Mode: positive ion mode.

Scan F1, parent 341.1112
84.0811 19 C5H10N+
85.0650 7 C5H9O+
86.0964 7 C5H12N+
93.0700 6 C7H9+
100.0761 5 C5H10NO+
100.1122 7 C6H14N+
115.0867 5 C5H11N2O+
116.0707 19 C5H10NO2+
122.0601 5 C7H8NO+
123.0427 4 C5H8NaO2+
128.0707 5 C6H10NO2+
140.1436 20
169.1342 5
182.1543 8
196.1330 15
198.1326 4
199.1805 6
209.0802 8 C11H13O4+
210.1490 15
226.1273 7
227.1747 5
236.1152 6
250.1307 6
252.1466 6
253.1410 24
276.1458 15
279.1098 28 C15H16N2NaO2+ (CH2O3 lost)
284.1368 6
285.2165 8
292.1402 5
294.1568 32
295.1171 5
312.1660 15
323.0999 100 C16H16N2NaO4+ (H2O lost)
336.2326 4
341.1107 79 C16H18N2NaO5+ precursor
ID: C16H18N2NaO5+; most likely C16H18N2O5 as [M+Na]+. No structure assigned. Another ion of the same compound would help confirm this. Confidence 0.90. Elutes at 159 s.

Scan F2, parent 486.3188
86.0965 22 C5H12N+
100.1122 19 C6H14N+
114.0914 98 C6H12NO+
128.0706 13 C6H10NO2+
140.0695 6
154.0850 4
157.1339 4 C8H17N2O+
182.1540 19 C11H20NO+
185.1289 7 C9H17N2O2+
209.1645 16 C12H21N2O+
210.1492 100 C12H20NO2+
224.1283 5 C12H18NO3+
227.1748 6 C12H23N2O2+
228.1599 23 C12H22NO3+
229.1555 5 C11H21N2O3+
242.1379 5 C12H20NO4+
244.1180 5 C11H18NO5+
245.1865 12 C12H25N2O3+
336.2264 5
337.2114 36 C18H29N2O4+
355.1793 5
355.2217 30 C18H31N2O5+
468.3083 31 C24H42N3O6+ (H2O lost)
486.3193 78 C24H44N3O7+ precursor
ID: [M+H]+ of C24H43N3O7; a weak lead is O=C(O)CCCCCNC(=O)CCCCCNC(=O)CCCCCNC(=O)CCCCC(=O)O or something close to it. Class: Carboxylic acids and derivatives. Confidence 0.51. Elutes at 160 s.
Ranked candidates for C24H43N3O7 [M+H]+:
  O=C(O)CCCCCNC(=O)CCCCCNC(=O)CCCCCNC(=O)CCCCC(=O)O (0.18)
  something else (0.82)

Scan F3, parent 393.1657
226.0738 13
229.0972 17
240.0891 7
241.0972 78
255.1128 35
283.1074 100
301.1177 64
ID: Tentative formulas, best first: C19H25N2O7+ 0.71. If right, neutral C19H24N2O7, [M+H]+. If C19H25N2O7+: assigned ions: 301.1177 C16H17N2O4+, 283.1074 C16H15N2O3+, 255.1128 C15H15N2O2+, 241.0972 C14H13N2O2+, 229.0972 C13H13N2O2+. Elutes at 161 s.

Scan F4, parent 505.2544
79.0546 7 C6H7+
81.0338 8 C5H5O+
84.0809 8 C5H10N+
91.0541 13 C7H7+
93.0699 10 C7H9+
95.0494 15 C6H7O+
96.0444 9 C5H6NO+
96.0808 10 C6H10N+
105.0698 13 C8H9+
107.0488 7 C7H7O+
107.0855 4 C8H11+
109.0651 11 C7H9O+
114.0550 8 C5H8NO2+
117.0699 8 C9H9+
119.0858 11 C9H11+
121.0647 8 C8H9O+
123.0444 10 C7H7O2+
129.0699 11 C10H9+
131.0857 12 C10H11+
132.0656 100 C5H10NO3+
133.0648 11 C9H9O+
135.0809 13 C9H11O+
147.0805 13 C10H11O+
155.0858 8 C12H11+
159.0809 9 C11H11O+
169.1014 7 C13H13+
181.1011 8 C14H13+
186.0764 16 C8H12NO4+
195.1174 7 C15H15+
210.1129 10 C11H16NO3+
223.1125 7 C16H15O+
310.1801 8 C20H24NO2+
338.1758 12 C21H24NO3+
356.1859 57 C21H26NO4+
374.1971 30 C21H28NO5+
447.3477 8
ID: C26H37N2O8+; most likely C26H36N2O8 as [M+H]+. No structure assigned. Confidence 0.80. Elutes at 162 s.

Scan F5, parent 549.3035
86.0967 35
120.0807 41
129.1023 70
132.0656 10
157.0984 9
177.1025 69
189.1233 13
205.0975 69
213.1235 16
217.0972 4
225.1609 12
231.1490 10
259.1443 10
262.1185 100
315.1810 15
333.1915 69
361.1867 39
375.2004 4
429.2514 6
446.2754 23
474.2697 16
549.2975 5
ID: Precursor loses C2H5NO2 to 474.2697. By mass alone: 132.0656 C5H10NO3+, 120.0807 C8H10N+, 86.0967 C5H12N+. Commonly read as 120.0807 (phenylalanine immonium), 86.0967 (leucine or isoleucine immonium), though other structures fit. Elutes at 162 s.

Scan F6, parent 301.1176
86.0602 4 C4H8NO+
98.0966 4 C6H12N+
198.1488 5
227.0827 7 C13H11N2O2+ (C3H6O2 lost)
227.1180 15 C14H15N2O+ (C2H2O3 lost)
240.0892 7
241.0972 14 C14H13N2O2+ (C2H4O2 lost)
255.1127 100 C15H15N2O2+ (CH2O2 lost)
283.1072 19 C16H15N2O3+ (H2O lost)
301.1179 17 C16H17N2O4+ precursor
ID: C16H17N2O4+; most likely C16H16N2O4 as [M+H]+. No structure assigned. Confidence 0.84. Elutes at 167 s.
Ranked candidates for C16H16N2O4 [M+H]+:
  C=CC1=C(C)C(=CC2=C(C)C(=CCC(=O)O)C(=O)N2)NC1=O (in silico) (0.05)
  C=CC1=C(C)C(=O)NC1=CC1=C(C)C(=CCC(=O)O)C(=O)N1 (in silico) (0.05)
  something else (0.90)

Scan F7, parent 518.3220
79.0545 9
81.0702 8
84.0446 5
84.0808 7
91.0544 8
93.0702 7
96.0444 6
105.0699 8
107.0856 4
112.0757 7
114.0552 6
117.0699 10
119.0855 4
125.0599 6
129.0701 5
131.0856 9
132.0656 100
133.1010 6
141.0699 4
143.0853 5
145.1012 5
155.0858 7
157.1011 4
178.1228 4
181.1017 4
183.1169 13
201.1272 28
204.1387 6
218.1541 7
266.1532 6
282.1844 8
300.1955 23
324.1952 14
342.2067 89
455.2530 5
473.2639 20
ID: Precursor loses C2H7N to 473.2639. By mass alone: 155.0858 C12H11+, 145.1012 C11H13+, 143.0853 C11H11+, 133.1010 C10H13+, 132.0656 C5H10NO3+, 131.0856 C10H11+, 117.0699 C9H9+, 114.0552 C5H8NO2+, 105.0699 C8H9+, 93.0702 C7H9+, 91.0544 C7H7+, 84.0808 C5H10N+, 81.0702 C6H9+, 79.0545 C6H7+. Tentative formulas, best first: C28H44N3O6+ 0.10. Elutes at 169 s.

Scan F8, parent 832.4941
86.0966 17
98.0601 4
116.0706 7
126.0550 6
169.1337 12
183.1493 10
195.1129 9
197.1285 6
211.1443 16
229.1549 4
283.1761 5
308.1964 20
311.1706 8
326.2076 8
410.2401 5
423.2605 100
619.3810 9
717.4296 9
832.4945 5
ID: By mass alone: 116.0706 C5H10NO2+, 86.0966 C5H12N+. Commonly read as 86.0966 (leucine or isoleucine immonium), though other structures fit. Elutes at 171 s.

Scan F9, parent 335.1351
91.0543 4 C7H7+
171.0917 16 C11H11N2+
173.1075 11 C11H13N2+
201.1023 7 C12H13N2O+
229.0973 63 C13H13N2O2+
247.1079 22 C13H15N2O3+ (C2H4N2O2 lost)
247.1311 4
260.1031 14 C13H14N3O3+ (C2H5NO2 lost)
261.0869 29 C13H13N2O4+ (C2H6N2O lost)
273.1462 5
274.1185 51 C14H16N3O3+ (CH3NO2 lost)
275.1025 100 C14H15N2O4+ (CH4N2O lost)
286.0819 12 C14H12N3O4+ (CH7NO lost)
292.1285 6 C14H18N3O4+ (HNCO lost)
293.1128 13 C14H17N2O5+ (CH2N2 lost)
300.0974 58 C15H14N3O4+ (H2O + NH3 lost)
317.1238 8 C15H17N4O4+ (H2O lost)
318.1085 9 C15H16N3O5+ (NH3 lost)
ID: C15H19N4O5+; most likely C15H18N4O5 as [M+H]+. No structure assigned. Confidence 0.79. Elutes at 174 s.

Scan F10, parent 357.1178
86.0966 6 C5H12N+
100.1121 5 C6H14N+
114.0914 13 C6H12NO+
128.1072 14 C7H14NO+
170.1177 8 C9H16NO2+
198.1126 11 C10H16NO3+
198.1685 6
210.1496 7
282.0849 14 C13H13N3NaO3+ (C2H5NO2 lost)
308.0638 25
311.1967 4
314.1099 11 C14H17N3NaO4+ (HNCO lost)
340.0908 100 C15H15N3NaO5+ (NH3 lost)
357.1172 12 C15H18N4NaO5+ precursor
ID: C15H18N4NaO5+; most likely C15H18N4O5 as [M+Na]+. No structure assigned. Another ion of the same compound would help confirm this. Confidence 0.73. Elutes at 174 s.

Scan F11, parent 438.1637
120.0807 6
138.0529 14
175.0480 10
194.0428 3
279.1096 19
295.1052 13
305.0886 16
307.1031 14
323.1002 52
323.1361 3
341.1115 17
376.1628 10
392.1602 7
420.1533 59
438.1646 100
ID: Precursor loses H2O to 420.1533. By mass alone: 120.0807 C8H10N+. Tentative formulas, best first: C21H25N3NaO6+ 0.38. Elutes at 176 s.

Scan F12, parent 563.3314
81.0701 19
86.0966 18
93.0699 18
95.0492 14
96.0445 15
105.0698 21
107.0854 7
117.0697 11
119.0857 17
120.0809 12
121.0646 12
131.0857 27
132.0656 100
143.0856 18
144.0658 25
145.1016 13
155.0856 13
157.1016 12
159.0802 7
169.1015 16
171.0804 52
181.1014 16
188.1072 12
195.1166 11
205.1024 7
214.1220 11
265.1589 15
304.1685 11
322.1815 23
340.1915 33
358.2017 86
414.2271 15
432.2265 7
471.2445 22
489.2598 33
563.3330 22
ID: By mass alone: 169.1015 C13H13+, 157.1016 C12H13+, 155.0856 C12H11+, 145.1016 C11H13+, 144.0658 C6H10NO3+, 143.0856 C11H11+, 132.0656 C5H10NO3+, 131.0857 C10H11+, 120.0809 C8H10N+, 119.0857 C9H11+, 117.0697 C9H9+, 107.0854 C8H11+, 105.0698 C8H9+, 93.0699 C7H9+, 86.0966 C5H12N+, 81.0701 C6H9+. Commonly read as 86.0966 (leucine or isoleucine immonium), though other structures fit. Elutes at 178 s.

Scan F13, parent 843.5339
86.0965 40 C5H12N+
98.0601 8 C5H8NO+
116.0706 10 C5H10NO2+
126.0550 10 C6H8NO2+
167.1180 5 C9H15N2O+
183.1492 40 C10H19N2O+
195.1127 12 C10H15N2O2+
211.1442 42 C11H19N2O2+
213.1234 100 C10H17N2O3+
280.2014 5 C15H26N3O2+
308.1961 51
377.2547 4
393.2861 11
405.2496 18
421.2808 20
423.2605 8
490.3385 20
518.3337 25
603.4236 8
631.4180 35
730.4500 11 C37H60N7O8+
843.5340 40 C43H71N8O9+ precursor
ID: Best ion formula, uncertain: C43H71N8O9+. Confidence 0.51. Elutes at 180 s.

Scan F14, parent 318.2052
79.0545 31 C6H7+
81.0701 24 C6H9+
84.0808 6 C5H10N+
91.0544 15 C7H7+
93.0700 22 C7H9+
95.0856 9 C7H11+
96.0809 17 C6H10N+
97.0648 8 C6H9O+
99.0442 42 C5H7O2+
105.0699 21 C8H9+
107.0856 35 C8H11+
117.0700 15 C9H9+
119.0857 17 C9H11+
125.0599 21 C7H9O2+
129.0698 13 C10H9+
131.0856 27 C10H11+
133.1012 19 C10H13+
136.1122 6 C9H14N+
143.0705 37 C7H11O3+
143.0856 18 C11H11+
145.1014 16 C11H13+
147.1164 5 C11H15+
155.0854 6 C12H11+
157.1014 20 C12H13+
159.1171 14 C12H15+
169.1015 10 C13H13+
171.1168 15 C13H15+
173.1328 24 C13H17+
177.0913 7 C11H13O2+
183.1167 10 C14H15+
211.1486 12 C16H19+
271.1691 19 C18H23O2+ (CH5NO lost)
283.1700 6 C19H23O2+ (H2O + NH3 lost)
289.1797 16 C18H25O3+ (CH3N lost)
300.1945 14 C19H26NO2+ (H2O lost)
318.2059 100 C19H28NO3+ precursor
ID: Best ion formula, uncertain: C19H28NO3+. A better scan would help confirm this. Confidence 0.79. Elutes at 181 s.

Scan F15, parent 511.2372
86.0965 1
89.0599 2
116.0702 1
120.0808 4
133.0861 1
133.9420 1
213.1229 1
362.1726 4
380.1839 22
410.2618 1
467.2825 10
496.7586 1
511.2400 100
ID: By mass alone: 120.0808 C8H10N+, 89.0599 C4H9O2+. Commonly read as 120.0808 (phenylalanine immonium), though other structures fit. Elutes at 183 s.

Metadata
Species: Amycolatopsis
Acquired on: Q-Exactive
Preparation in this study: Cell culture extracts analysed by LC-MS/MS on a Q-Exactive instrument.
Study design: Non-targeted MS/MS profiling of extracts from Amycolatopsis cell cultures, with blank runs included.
Method: Q-Exactive LC-MS/MS
Material: cell culture extract
Title: Amycolatopsis Extracts
Keywords: Amycolatopsis, LC-MS/MS, extracts
MassIVE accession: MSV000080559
